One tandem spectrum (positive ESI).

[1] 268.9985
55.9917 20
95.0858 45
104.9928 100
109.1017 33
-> Likely salt cluster ion: C6H9O6Na4+. A better scan would help confirm this. The spectrum may be mixed. RT 2.0 min. Energy setting: 30.

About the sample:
Organism: Homo sapiens
Acquired on: Thermo Q Exactive Orbitrap
Strain: K562
Genotype: IFITM3 overexpression
Material: cultured cells
Sample: group: K562 Oe-IFITM3; chromatography: Reversed phase; ACQUITY UPLC HSS T3 (150 x 2.1mm,1.8um)
Title: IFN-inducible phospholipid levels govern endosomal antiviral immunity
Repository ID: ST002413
